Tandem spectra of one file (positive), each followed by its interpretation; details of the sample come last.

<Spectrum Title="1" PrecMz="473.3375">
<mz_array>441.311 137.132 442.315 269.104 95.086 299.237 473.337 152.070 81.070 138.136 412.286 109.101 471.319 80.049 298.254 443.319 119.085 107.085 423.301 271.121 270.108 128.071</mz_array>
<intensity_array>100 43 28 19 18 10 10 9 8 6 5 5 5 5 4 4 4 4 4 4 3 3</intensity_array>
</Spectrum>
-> Likely formula C28H44N2O4 ([M+H]+, ion C28H45N2O4+). Eluted at 10.0 min.
Peaks: 80.049 = C5H6N+; 81.070 = C6H9+; 95.086 = C7H11+; 107.085 = C8H11+; 109.101 = C8H13+; 119.085 = C9H11+; 152.070 = C8H10NO2+; 298.254 = C21H32N+; 299.237 = C21H31O+; 412.286 = C26H38NO3+; 441.311 = C27H41N2O3+; 473.337 = C28H45N2O4+ (precursor)

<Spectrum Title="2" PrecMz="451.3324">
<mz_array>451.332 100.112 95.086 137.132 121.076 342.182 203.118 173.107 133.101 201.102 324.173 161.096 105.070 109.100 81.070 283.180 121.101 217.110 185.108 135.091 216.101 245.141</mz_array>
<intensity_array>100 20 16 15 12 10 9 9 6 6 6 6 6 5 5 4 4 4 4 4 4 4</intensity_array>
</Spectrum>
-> Low-mass fragments fit 133.101 C10H13+, 121.101 C9H13+, 121.076 C7H9N2+, 105.070 C8H9+, 100.112 C6H14N+, 95.086 C7H11+, 81.070 C6H9+. Tentative formulas, best first: C29H43N2O2+ (90% of fragment height). Eluted at 10.0 min.

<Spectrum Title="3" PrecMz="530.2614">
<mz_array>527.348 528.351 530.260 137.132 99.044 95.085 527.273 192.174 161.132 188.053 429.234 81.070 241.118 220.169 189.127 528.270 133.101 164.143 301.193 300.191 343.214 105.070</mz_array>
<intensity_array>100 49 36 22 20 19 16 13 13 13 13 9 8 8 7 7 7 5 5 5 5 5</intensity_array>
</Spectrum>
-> Low-mass fragments fit 161.132 C12H17+, 133.101 C10H13+, 105.070 C8H9+, 95.085 C7H11+, 81.070 C6H9+. Eluted at 10.1 min.

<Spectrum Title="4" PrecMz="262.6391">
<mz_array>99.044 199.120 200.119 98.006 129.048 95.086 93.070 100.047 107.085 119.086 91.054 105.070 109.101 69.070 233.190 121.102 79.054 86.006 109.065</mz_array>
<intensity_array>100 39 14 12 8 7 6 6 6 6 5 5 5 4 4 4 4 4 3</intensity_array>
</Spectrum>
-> Unassigned. Eluted at 9.9 min.

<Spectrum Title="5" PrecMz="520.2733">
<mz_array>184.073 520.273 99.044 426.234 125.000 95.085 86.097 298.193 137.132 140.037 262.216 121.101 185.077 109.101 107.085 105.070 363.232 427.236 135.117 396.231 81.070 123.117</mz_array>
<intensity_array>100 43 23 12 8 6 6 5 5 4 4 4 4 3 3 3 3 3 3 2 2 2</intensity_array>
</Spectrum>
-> Low-mass fragments fit 95.085 C7H11+, 86.097 C5H12N+. Eluted at 9.9 min.

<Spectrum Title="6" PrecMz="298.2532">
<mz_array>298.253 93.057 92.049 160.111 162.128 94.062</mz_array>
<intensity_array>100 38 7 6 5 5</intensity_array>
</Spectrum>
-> Likely formula C21H31N ([M+H]+, ion C21H32N+). Likely class: Pyridines and derivatives. Eluted at 10.2 min.
Chance of each structure for C21H31N [M+H]+: CC(=CCCc1cccnc1)CCC1=C(C)CCCC1(C)C, p=0.49; 4-[5-(1-adamantyl)-3-methylpentyl]pyridine, CC(CCc1ccncc1)CCC12CC3CC(CC(C3)C1)C2, p=0.10; 4-[5-(1-adamantyl)-2-methylpentyl]pyridine, CC(CCCC12CC3CC(CC(C3)C1)C2)Cc1ccncc1, p=0.09; something else, p=0.32
Peaks: 92.049 = C6H6N+; 160.111 = C11H14N+; 162.128 = C11H16N+; 298.253 = C21H32N+ (precursor)

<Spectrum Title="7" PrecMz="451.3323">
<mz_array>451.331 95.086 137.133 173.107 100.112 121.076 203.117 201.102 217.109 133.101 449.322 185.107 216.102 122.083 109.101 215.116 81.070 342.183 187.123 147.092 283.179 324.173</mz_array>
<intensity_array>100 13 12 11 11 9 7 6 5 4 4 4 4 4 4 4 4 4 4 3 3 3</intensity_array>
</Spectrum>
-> Low-mass fragments fit 133.101 C10H13+, 121.076 C7H9N2+, 109.101 C8H13+, 100.112 C6H14N+, 95.086 C7H11+, 81.070 C6H9+. Tentative formulas, best first: C29H43N2O2+ (92% of fragment height). Eluted at 9.9 min.

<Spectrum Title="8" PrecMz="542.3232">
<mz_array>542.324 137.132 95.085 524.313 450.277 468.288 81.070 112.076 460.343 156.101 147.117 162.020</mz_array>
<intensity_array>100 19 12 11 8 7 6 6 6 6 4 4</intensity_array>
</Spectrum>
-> Neutral losses: H2O to 524.313. Tentative formulas, best first: C28H49NO7P+ (100% of fragment height); C35H44NO4+ (92% of fragment height); C26H50NNaO7P+ (100% of fragment height). If right, neutral C28H48NO7P, [M+H]+. Assuming C28H49NO7P+: fragment formulas: 524.313 C28H47NO6P+, 468.288 C25H43NO5P+, 460.343 C28H46NO4+, 450.277 C25H41NO4P+, 156.101 C8H14NO2+, 147.117 C11H15+, 112.076 C6H10NO+, 95.085 C7H11+, 81.070 C6H9+. Eluted at 10.2 min.

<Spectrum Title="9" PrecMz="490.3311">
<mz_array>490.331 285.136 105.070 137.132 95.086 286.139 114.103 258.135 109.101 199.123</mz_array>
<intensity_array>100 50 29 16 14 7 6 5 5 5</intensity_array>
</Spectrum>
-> Low-mass fragments fit 109.101 C8H13+, 105.070 C8H9+, 95.086 C7H11+. Eluted at 10.0 min.

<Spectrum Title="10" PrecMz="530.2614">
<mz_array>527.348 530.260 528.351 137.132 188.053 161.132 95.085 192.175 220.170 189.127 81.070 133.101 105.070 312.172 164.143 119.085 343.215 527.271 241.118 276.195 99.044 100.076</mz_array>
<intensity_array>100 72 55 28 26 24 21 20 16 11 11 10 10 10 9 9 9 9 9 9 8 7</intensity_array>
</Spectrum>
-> Low-mass fragments fit 164.143 C11H18N+, 133.101 C10H13+, 119.085 C9H11+, 105.070 C8H9+, 95.085 C7H11+, 81.070 C6H9+. Eluted at 10.2 min.

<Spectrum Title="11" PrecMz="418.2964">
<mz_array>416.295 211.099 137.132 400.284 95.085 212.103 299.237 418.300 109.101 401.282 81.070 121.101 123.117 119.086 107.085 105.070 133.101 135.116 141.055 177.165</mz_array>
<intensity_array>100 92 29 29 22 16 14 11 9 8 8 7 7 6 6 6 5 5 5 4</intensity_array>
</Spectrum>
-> Tentative composition C25H40NO4+. Eluted at 9.9 min.
Peaks: 81.070 = C6H9+; 95.085 = C7H11+; 105.070 = C8H9+; 107.085 = C8H11+; 109.101 = C8H13+; 119.086 = C9H11+; 121.101 = C9H13+; 123.117 = C9H15+; 133.101 = C10H13+; 135.116 = C10H15+; 141.055 = C7H9O3+; 177.165 = C13H21+; 299.237 = C21H31O+; 400.284 = C25H38NO3+

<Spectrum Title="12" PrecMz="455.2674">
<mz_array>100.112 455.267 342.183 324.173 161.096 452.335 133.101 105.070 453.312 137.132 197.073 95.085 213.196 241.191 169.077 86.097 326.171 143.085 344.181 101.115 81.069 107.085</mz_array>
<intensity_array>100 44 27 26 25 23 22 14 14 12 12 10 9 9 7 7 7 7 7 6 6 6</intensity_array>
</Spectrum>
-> Low-mass fragments fit 143.085 C11H11+, 133.101 C10H13+, 107.085 C8H11+, 105.070 C8H9+, 100.112 C6H14N+, 95.085 C7H11+, 86.097 C5H12N+, 81.069 C6H9+. Eluted at 9.9 min.

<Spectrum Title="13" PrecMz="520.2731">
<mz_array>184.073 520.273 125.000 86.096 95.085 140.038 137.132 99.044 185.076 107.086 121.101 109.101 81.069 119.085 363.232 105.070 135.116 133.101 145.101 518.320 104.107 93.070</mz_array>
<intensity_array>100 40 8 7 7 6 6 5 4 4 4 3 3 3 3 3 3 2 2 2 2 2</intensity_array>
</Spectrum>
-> Low-mass fragments fit 95.085 C7H11+, 86.096 C5H12N+. Eluted at 9.9 min.

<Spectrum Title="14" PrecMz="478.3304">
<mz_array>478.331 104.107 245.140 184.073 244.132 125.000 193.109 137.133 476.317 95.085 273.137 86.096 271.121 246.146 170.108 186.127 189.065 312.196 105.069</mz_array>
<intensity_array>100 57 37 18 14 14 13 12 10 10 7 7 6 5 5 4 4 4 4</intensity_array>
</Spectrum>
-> Likely formula C24H48NO6P ([M+H]+, ion C24H49NO6P+). Eluted at 10.2 min.
Peaks: 86.096 = C5H12N+; 95.085 = C7H11+; 104.107 = C5H14NO+; 105.069 = C8H9+; 125.000 = C2H6O4P+; 184.073 = C5H15NO4P+; 186.127 = C13H16N+; 478.331 = C24H49NO6P+ (precursor)

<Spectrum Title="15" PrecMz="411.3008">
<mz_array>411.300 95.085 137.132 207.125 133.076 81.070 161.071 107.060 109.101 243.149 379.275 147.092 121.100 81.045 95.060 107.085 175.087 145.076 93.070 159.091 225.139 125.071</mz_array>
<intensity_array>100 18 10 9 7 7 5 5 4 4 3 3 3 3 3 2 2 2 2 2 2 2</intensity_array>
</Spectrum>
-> Neutral losses: CH4O to 379.275. Low-mass fragments fit 159.091 C10H11N2+, 145.076 C9H9N2+, 109.101 C8H13+, 107.085 C8H11+, 107.060 C6H7N2+, 95.085 C7H11+, 95.060 C5H7N2+, 93.070 C7H9+, 81.070 C6H9+, 81.045 C4H5N2+. Tentative formulas, best first: C26H39N2O2+ (100% of fragment height). Eluted at 10.2 min.

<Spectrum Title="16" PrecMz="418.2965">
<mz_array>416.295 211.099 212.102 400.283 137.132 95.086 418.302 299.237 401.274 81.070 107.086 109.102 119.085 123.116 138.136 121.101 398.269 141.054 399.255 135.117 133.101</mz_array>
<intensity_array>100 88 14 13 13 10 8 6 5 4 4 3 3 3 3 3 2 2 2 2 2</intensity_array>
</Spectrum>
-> Tentative composition C25H40NO4+. Eluted at 9.8 min.
Peaks: 81.070 = C6H9+; 95.086 = C7H11+; 299.237 = C21H31O+; 400.283 = C25H38NO3+

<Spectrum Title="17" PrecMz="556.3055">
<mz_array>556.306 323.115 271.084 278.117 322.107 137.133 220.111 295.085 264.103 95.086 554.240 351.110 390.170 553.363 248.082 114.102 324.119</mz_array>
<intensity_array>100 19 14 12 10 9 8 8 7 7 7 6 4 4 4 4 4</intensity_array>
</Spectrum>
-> Low-mass fragments fit 95.086 C7H11+. Eluted at 10.2 min.

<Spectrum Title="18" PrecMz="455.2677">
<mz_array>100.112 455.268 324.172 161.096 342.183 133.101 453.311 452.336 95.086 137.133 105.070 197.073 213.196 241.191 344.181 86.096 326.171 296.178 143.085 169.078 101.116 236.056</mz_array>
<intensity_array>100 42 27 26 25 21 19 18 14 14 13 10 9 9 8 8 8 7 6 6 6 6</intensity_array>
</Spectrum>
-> Low-mass fragments fit 133.101 C10H13+, 105.070 C8H9+, 100.112 C6H14N+, 95.086 C7H11+, 86.096 C5H12N+. Eluted at 9.9 min.

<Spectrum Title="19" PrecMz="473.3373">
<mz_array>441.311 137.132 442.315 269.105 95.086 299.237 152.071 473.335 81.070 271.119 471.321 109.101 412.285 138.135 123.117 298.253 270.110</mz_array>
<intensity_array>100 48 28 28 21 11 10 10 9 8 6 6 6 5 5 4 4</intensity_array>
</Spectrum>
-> Likely formula C28H44N2O4 ([M+H]+, ion C28H45N2O4+). Eluted at 10.0 min.
Peaks: 81.070 = C6H9+; 95.086 = C7H11+; 109.101 = C8H13+; 123.117 = C9H15+; 152.071 = C8H10NO2+; 298.253 = C21H32N+; 299.237 = C21H31O+; 412.285 = C26H38NO3+; 441.311 = C27H41N2O3+; 473.335 = C28H45N2O4+ (precursor)

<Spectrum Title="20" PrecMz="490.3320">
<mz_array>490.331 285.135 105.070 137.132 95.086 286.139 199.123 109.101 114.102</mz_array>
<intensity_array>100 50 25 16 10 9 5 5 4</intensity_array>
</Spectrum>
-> Low-mass fragments fit 109.101 C8H13+, 105.070 C8H9+, 95.086 C7H11+. Eluted at 10.1 min.

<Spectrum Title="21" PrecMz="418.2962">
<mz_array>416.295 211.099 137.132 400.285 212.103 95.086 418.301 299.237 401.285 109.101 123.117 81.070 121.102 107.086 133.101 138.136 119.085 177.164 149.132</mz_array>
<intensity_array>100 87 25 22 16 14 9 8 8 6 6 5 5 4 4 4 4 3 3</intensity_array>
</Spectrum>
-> Tentative composition C25H40NO4+. Eluted at 9.9 min.
Peaks: 81.070 = C6H9+; 95.086 = C7H11+; 107.086 = C8H11+; 109.101 = C8H13+; 121.102 = C9H13+; 123.117 = C9H15+; 299.237 = C21H31O+; 400.285 = C25H38NO3+

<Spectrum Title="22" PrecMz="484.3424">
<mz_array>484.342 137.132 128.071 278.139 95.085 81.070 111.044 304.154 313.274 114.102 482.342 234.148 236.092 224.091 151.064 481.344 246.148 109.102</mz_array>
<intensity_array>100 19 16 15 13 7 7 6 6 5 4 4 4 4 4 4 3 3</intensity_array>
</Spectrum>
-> Tentative formulas, best first: C30H46NO4+ (86% of fragment height). If right, neutral C30H45NO4, [M+H]+. Assuming C30H46NO4+: fragment formulas: 313.274 C19H37O3+, 304.154 C17H22NO4+, 278.139 C15H20NO4+, 246.148 C15H20NO2+, 236.092 C12H14NO4+, 234.148 C14H20NO2+, 224.091 C11H14NO4+, 128.071 C6H10NO2+, 111.044 C6H7O2+, 109.102 C8H13+, 95.085 C7H11+, 81.070 C6H9+. Eluted at 9.8 min.

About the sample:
Source: Dictyonella (sponge)
Study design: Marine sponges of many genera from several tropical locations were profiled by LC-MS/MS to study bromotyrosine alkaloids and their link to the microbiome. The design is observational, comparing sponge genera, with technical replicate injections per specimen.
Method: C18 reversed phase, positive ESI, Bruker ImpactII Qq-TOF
Extract: dichloromethane-methanol (1:1)
Material: frozen sponge tissue
Setting: Solomon Islands
Title: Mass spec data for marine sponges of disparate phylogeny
